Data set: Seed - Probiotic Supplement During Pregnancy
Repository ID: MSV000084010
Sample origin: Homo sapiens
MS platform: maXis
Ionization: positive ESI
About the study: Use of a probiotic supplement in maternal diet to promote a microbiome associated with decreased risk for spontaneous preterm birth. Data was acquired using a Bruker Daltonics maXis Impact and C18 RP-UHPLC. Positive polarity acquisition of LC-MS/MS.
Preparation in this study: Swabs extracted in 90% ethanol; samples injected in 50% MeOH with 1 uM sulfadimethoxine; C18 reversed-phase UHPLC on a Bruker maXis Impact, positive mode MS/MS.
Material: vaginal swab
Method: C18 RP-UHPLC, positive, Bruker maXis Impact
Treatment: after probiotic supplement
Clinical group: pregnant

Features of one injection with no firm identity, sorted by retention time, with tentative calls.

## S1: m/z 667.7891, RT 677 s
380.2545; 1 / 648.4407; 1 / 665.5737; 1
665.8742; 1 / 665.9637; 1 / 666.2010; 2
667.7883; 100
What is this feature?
Likely inorganic or metal-containing ion. This scan alone may not settle the call. Estimated probability 0.70.

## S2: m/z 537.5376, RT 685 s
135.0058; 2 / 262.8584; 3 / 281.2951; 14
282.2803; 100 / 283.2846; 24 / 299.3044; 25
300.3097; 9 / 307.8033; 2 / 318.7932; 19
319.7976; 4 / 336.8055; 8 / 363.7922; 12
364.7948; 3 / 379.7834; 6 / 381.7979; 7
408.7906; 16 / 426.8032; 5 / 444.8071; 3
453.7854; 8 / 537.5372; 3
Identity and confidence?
Tentatively N-[2-(hexadecanoylamino)ethyl]hexadecanamide, CCCCCCCCCCCCCCCC(=O)NCCNC(=O)CCCCCCCCCCCCCCC or a related isomer (C34H68N2O2, [M+H]+). Class: Fatty Acyls. Estimated probability 0.65.
Assigned peaks: 281.2951 C18H37N2+; 282.2803 C18H36NO+; 299.3044 C18H39N2O+; 537.5372 C34H69N2O2+ (precursor)
Ranked candidates for C34H68N2O2 [M+H]+: 0.65 N-[2-(hexadecanoylamino)ethyl]hexadecanamide, CCCCCCCCCCCCCCCC(=O)NCCNC(=O)CCCCCCCCCCCCCCC; 0.35 none of these

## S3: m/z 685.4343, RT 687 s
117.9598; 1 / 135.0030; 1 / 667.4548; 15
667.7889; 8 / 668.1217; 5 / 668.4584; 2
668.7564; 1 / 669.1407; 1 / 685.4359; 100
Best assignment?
The ion is C42H63NaO4P+. Another ion of the same compound would help confirm this.

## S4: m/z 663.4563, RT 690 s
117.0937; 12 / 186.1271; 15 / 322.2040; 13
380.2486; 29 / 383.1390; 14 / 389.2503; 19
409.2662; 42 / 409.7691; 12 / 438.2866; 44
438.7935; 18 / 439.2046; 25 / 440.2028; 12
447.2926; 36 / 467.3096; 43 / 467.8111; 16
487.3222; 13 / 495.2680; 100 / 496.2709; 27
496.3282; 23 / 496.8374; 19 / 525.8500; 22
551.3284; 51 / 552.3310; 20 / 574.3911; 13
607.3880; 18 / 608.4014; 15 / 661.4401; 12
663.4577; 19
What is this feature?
[M+H]+ of C42H63O4P; probably Tris(2,4-di-tert-butylphenyl)phosphate, CC(C)(C)c1ccc(OP(=O)(Oc2ccc(C(C)(C)C)cc2C(C)(C)C)Oc2ccc(C(C)(C)C)cc2C(C)(C)C)c(C(C)(C)C)c1 or a near isomer.

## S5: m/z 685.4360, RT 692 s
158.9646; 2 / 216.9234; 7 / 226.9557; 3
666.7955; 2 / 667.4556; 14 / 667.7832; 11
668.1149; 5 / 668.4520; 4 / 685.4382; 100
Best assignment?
Tentative composition C42H63NaO4P+. Another ion of the same compound would help confirm this.

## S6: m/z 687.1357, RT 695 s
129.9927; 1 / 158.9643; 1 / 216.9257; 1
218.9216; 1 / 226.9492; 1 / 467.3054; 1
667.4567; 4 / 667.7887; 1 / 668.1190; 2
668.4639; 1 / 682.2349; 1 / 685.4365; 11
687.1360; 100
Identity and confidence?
Likely inorganic or metal-containing ion. This scan alone may not settle the call. Estimated probability 0.66.

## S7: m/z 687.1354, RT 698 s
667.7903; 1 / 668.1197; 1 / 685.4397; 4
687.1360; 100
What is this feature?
Likely inorganic or metal-containing ion. This scan alone may not settle the call. Estimated probability 0.70.

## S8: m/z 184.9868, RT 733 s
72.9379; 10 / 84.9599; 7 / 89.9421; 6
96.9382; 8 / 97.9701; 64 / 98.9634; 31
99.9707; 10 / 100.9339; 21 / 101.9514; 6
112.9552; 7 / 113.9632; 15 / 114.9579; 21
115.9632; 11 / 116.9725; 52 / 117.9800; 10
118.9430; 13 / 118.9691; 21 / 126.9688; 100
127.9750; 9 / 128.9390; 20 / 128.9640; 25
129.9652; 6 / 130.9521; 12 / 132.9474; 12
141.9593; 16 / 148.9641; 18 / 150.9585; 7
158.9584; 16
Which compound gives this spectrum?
Likely inorganic or metal-containing ion. Estimated probability 0.80.

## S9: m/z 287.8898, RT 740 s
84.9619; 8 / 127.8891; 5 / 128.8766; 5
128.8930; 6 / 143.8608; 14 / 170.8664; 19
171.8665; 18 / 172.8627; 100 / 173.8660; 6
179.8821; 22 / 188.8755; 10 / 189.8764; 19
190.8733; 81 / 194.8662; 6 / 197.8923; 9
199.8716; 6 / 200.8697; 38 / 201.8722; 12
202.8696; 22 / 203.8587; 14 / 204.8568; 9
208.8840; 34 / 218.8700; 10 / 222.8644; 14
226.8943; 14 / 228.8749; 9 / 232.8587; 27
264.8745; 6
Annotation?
Likely inorganic or metal-containing ion. Estimated probability 0.80.

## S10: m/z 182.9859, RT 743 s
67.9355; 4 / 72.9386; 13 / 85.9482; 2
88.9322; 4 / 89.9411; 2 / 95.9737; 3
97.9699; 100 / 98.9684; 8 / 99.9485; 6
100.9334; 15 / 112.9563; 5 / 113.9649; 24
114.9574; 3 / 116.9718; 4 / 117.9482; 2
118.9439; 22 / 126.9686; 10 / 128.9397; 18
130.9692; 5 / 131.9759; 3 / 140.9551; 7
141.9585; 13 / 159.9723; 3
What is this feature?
Likely inorganic or metal-containing ion. Estimated probability 0.80.
